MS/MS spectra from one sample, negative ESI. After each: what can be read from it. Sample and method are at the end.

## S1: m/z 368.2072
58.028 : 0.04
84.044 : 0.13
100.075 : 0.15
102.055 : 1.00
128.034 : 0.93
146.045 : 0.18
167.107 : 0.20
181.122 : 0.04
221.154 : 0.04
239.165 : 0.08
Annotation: C19H30NO6-; most likely C19H31NO6 as [M-H]-. No structure assigned.

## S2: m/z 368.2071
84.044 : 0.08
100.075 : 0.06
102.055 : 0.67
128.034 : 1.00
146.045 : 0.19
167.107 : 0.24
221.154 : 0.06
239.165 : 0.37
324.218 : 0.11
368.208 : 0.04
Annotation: Composition C19H30NO6-; not identified further.

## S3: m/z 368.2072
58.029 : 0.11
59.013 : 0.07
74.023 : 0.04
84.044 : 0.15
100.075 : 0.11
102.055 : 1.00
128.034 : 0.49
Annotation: C19H30NO6-; most likely C19H31NO6 as [M-H]-. No structure assigned.

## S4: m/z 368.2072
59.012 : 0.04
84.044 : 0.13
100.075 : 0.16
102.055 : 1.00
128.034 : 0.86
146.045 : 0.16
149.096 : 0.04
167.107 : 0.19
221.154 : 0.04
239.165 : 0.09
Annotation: C19H30NO6-; most likely C19H31NO6 as [M-H]-. No structure assigned.

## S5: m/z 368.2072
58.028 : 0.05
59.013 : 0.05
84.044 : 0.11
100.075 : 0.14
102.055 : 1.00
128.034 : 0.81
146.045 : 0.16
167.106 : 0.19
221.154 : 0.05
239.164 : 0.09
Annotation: C19H30NO6-; most likely C19H31NO6 as [M-H]-. No structure assigned.

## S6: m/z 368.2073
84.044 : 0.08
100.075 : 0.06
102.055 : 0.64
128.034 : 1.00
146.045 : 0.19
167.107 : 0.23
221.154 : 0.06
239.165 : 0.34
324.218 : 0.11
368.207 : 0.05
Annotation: Composition C19H30NO6-; not identified further.

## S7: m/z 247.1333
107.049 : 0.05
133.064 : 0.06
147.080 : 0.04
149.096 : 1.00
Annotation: C15H19O3-; most likely C15H20O3 as [M-H]-. No structure assigned.

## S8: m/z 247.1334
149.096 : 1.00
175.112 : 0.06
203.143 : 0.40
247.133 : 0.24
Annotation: C15H19O3-; most likely C15H20O3 as [M-H]-. No structure assigned.

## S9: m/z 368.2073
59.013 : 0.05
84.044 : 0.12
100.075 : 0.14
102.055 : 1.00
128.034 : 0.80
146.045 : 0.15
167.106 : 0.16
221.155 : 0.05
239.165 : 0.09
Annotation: C19H30NO6-; most likely C19H31NO6 as [M-H]-. No structure assigned.

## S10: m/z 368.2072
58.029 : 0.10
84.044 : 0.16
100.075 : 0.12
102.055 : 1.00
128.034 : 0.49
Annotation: C19H30NO6-; most likely C19H31NO6 as [M-H]-. No structure assigned.

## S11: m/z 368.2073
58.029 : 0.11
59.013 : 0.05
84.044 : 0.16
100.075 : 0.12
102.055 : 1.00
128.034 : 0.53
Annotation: C19H30NO6-; most likely C19H31NO6 as [M-H]-. No structure assigned.

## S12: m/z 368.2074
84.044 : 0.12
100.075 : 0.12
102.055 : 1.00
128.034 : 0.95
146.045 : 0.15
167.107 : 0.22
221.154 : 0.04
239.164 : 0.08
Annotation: C19H30NO6-; most likely C19H31NO6 as [M-H]-. No structure assigned.

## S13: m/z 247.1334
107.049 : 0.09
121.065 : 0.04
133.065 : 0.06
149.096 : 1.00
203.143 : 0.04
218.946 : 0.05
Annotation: C15H19O3-; most likely C15H20O3 as [M-H]-. No structure assigned.

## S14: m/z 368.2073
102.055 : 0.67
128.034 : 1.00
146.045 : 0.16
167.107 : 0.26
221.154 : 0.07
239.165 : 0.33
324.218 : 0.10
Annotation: Composition C19H30NO6-; not identified further.

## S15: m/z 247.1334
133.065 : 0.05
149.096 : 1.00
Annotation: Ion formula probably C15H19O3-.

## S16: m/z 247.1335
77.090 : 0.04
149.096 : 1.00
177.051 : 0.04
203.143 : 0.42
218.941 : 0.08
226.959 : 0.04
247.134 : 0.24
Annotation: Ion formula probably C15H19O3-.

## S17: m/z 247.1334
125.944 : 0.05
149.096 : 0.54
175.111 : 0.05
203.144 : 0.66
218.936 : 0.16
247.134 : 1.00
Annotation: Ion formula probably C15H19O3-.

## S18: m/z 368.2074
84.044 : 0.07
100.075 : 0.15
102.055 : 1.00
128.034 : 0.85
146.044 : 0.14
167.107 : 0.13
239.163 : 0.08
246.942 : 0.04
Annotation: C19H30NO6-; most likely C19H31NO6 as [M-H]-. No structure assigned.

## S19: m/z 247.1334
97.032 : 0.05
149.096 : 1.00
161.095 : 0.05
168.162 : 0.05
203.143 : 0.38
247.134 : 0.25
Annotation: C15H19O3-; most likely C15H20O3 as [M-H]-. No structure assigned.

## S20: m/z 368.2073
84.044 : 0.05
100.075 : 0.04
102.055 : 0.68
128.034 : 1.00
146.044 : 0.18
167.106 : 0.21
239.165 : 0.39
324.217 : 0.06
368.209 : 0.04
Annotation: Composition C19H30NO6-; not identified further.

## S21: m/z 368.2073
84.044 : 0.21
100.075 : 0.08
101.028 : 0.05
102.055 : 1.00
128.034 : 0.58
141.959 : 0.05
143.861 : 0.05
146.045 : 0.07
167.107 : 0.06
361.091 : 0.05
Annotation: C19H30NO6-; most likely C19H31NO6 as [M-H]-. No structure assigned.

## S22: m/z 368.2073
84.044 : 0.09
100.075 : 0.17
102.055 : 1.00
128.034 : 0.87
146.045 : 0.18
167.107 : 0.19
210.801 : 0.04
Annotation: C19H30NO6-; most likely C19H31NO6 as [M-H]-. No structure assigned.

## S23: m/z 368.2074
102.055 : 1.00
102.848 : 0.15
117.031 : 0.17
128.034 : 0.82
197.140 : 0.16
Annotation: Ion formula probably C19H30NO6-.

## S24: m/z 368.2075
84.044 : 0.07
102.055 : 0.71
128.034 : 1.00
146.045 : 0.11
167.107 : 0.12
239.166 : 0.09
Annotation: C19H30NO6-; most likely C19H31NO6 as [M-H]-. No structure assigned.

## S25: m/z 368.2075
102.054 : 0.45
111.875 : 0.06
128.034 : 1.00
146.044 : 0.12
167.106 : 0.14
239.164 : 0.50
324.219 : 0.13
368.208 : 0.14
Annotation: Composition C19H30NO6-; not identified further.

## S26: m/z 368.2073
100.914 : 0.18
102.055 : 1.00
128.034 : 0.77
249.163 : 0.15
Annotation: Ion formula probably C19H30NO6-.

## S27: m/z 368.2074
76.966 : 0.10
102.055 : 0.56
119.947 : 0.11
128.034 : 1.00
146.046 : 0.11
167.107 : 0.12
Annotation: C19H30NO6-; most likely C19H31NO6 as [M-H]-. No structure assigned.

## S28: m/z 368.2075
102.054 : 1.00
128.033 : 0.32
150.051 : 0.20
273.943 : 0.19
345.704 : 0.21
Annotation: Composition C19H30NO6-; not identified further. A better scan would help confirm this.

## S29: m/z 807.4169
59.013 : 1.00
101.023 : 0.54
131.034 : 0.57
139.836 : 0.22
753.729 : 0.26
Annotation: Ion formula probably C42H63O15-.

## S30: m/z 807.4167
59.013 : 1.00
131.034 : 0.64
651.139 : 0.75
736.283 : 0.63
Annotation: Ion formula probably C42H63O15-. A better scan would help confirm this.
